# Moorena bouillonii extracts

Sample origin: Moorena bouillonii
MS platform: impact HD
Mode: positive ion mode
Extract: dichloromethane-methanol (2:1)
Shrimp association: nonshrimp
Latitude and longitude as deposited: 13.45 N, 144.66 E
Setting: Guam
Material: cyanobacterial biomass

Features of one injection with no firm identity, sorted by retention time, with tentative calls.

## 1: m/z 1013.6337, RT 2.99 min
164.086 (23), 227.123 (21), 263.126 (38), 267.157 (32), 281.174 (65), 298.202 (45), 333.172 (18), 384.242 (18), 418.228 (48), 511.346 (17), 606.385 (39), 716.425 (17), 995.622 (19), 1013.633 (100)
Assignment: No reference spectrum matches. No confident formula. Mass differences fit H2O to 995.622.

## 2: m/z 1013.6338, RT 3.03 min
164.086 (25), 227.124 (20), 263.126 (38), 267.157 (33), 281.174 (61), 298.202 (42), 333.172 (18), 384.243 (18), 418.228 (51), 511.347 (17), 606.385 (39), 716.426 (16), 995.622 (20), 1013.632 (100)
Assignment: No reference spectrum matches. No confident formula. Mass differences fit H2O to 995.622.

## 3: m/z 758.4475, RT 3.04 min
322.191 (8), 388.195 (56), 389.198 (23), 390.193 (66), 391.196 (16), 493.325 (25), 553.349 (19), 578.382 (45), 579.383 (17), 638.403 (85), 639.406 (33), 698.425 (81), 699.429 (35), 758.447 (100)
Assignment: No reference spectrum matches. No confident formula. Mass differences fit C2H4O2 to 698.425, C6H12O6 to 578.382.

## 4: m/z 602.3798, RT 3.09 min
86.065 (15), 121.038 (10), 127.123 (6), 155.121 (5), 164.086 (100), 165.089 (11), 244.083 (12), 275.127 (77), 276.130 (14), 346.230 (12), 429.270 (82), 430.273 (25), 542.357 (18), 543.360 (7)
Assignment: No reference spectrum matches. No confident formula. Mass differences fit C2H4O2 to 542.357. Fragments with one fitting formula: 127.123 C7H15N2+.

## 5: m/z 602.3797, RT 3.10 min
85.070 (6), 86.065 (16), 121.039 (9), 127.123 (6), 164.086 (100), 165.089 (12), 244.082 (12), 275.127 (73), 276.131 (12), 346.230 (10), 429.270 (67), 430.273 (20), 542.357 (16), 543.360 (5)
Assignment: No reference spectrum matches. No confident formula. Mass differences fit C2H4O2 to 542.357. Fragments with one fitting formula: 127.123 C7H15N2+.

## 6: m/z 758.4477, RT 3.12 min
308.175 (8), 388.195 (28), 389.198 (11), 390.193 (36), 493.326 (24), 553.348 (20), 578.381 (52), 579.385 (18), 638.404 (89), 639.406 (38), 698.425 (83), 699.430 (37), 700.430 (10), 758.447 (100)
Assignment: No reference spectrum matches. No confident formula. Mass differences fit C2H4O2 to 698.425, C6H12O6 to 578.381.

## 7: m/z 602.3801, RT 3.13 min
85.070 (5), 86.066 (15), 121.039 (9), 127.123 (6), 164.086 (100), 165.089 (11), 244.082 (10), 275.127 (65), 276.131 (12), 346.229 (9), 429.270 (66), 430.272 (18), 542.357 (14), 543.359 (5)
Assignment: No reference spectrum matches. No confident formula. Mass differences fit C2H4O2 to 542.357. Fragments with one fitting formula: 127.123 C7H15N2+.

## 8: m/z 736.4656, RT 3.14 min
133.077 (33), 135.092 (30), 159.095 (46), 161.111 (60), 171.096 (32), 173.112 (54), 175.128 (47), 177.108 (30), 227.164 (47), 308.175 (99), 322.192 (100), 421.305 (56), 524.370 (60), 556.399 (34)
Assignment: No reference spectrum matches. No confident formula. Mass differences fit C6H12O6 to 556.399. Fragments with one fitting formula: 135.092 C8H11N2+.

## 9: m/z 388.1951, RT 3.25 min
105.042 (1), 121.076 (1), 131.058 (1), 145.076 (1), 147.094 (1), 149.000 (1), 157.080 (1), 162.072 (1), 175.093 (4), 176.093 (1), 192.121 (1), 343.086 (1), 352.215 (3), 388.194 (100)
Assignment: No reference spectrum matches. No confident formula. Fragments with one fitting formula: 145.076 C9H9N2+, 121.076 C7H9N2+.

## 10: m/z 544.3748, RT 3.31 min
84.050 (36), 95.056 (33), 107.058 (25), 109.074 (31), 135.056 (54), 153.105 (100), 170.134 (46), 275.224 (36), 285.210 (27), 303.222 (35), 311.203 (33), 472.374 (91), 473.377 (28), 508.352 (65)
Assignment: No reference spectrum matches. No confident formula. Mass differences fit 2 H2O to 508.352.

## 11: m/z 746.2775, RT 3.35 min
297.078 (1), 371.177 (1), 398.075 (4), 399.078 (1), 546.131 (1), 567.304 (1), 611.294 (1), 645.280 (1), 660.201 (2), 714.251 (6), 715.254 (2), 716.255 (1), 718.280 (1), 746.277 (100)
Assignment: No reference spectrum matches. No confident formula. Mass differences fit CO to 718.280, CH4O to 714.251.

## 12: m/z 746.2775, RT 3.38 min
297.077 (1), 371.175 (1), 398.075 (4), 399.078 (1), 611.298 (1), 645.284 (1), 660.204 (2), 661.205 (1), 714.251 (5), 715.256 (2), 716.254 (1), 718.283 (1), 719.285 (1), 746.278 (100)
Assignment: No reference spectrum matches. Tentative formulas, best first: C35H44N3O15+, score 0.11. Mass differences fit CO to 718.283, CH4O to 714.251.

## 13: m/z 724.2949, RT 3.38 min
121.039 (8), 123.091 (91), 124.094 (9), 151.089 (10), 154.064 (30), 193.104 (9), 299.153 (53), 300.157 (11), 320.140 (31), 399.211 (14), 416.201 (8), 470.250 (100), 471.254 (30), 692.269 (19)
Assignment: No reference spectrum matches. No confident formula. Mass differences fit CH4O to 692.269. Fragments with one fitting formula: 123.091 C7H11N2+.

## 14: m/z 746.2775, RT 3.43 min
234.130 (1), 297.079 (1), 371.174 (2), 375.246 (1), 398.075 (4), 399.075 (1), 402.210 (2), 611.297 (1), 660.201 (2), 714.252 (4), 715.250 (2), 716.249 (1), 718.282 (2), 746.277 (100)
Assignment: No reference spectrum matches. No confident formula. Mass differences fit CO to 718.282, CH4O to 714.252.

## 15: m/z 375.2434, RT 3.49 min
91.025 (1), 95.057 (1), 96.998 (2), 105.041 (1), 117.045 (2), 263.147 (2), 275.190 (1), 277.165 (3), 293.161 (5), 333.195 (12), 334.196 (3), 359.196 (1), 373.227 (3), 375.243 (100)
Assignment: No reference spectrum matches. No confident formula. Mass differences fit C3H6 to 333.195. Fragments with one fitting formula: 117.045 C7H5N2+.

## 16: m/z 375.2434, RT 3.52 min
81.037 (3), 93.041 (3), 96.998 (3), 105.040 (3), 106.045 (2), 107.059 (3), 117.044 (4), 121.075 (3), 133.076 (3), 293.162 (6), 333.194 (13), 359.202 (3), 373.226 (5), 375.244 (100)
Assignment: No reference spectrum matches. No confident formula. Fragments with one fitting formula: 133.076 C8H9N2+.

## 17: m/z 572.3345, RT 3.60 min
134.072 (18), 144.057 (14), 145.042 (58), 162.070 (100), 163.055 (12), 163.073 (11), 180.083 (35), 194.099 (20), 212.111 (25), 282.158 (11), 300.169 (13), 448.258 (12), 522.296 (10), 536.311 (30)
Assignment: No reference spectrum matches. No confident formula. Mass differences fit 2 H2O to 536.311. Fragments with one fitting formula: 163.055 C13H7+, 134.072 C7H8N3+.

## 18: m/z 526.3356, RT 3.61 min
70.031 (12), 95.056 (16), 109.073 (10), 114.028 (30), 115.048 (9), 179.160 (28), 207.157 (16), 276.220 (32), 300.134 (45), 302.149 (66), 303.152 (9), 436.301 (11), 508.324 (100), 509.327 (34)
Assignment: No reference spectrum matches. No confident formula. Mass differences fit H2O to 508.324.

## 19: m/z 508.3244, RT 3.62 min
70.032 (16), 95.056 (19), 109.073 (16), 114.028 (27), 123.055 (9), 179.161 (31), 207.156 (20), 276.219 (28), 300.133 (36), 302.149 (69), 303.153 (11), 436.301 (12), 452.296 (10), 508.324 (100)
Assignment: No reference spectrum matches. No confident formula. Fragments with one fitting formula: 123.055 C6H7N2O+.

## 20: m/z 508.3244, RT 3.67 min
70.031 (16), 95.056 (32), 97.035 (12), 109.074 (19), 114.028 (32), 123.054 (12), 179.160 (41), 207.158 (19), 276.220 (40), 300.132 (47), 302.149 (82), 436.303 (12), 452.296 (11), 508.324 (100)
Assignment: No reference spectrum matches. No confident formula.

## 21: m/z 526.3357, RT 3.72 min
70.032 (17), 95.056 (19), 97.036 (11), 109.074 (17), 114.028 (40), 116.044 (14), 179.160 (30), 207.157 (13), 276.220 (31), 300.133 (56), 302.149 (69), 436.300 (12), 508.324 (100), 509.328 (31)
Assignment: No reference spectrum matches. No confident formula. Mass differences fit H2O to 508.324.

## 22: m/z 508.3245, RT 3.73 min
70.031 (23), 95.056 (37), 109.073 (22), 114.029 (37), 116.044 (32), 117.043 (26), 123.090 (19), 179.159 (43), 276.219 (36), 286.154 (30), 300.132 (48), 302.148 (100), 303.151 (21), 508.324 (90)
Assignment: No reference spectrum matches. No confident formula.

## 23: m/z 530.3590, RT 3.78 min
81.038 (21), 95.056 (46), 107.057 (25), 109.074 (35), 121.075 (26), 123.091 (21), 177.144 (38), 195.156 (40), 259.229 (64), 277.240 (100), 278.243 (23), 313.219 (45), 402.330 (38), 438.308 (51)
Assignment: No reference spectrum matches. No confident formula.

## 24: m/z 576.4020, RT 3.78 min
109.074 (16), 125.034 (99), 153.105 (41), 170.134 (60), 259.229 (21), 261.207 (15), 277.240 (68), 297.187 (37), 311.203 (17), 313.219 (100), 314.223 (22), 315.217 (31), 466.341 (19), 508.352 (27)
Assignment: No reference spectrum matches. No confident formula. Fragments with one fitting formula: 125.034 C5H5N2O2+.

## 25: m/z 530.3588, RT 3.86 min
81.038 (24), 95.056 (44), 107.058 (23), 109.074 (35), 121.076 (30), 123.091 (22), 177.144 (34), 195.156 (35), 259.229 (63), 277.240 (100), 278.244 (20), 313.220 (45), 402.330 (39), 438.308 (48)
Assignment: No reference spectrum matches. No confident formula. Fragments with one fitting formula: 121.076 C7H9N2+.

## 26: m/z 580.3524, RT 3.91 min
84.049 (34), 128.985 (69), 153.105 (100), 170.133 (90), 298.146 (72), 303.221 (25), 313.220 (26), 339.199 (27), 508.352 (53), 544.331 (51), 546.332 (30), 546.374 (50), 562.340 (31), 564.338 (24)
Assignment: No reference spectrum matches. No confident formula. Mass differences fit H2O to 562.340, 2 H2O to 544.331.

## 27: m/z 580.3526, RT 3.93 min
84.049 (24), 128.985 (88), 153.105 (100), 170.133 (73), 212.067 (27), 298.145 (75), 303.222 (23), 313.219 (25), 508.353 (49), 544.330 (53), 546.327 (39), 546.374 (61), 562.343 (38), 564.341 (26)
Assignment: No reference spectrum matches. No confident formula. Mass differences fit 2 H2O to 544.330.

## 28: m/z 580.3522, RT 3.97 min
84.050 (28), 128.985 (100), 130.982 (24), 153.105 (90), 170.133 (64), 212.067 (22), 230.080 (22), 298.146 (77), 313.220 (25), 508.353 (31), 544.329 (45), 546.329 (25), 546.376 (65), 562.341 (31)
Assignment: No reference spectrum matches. No confident formula. Mass differences fit H2O to 562.341, 2 H2O to 544.329.

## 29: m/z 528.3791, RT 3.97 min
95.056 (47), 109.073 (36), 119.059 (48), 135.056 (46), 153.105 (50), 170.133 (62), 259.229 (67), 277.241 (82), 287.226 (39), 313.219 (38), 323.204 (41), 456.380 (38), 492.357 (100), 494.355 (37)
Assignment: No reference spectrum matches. No confident formula. Mass differences fit 2 H2O to 492.357.
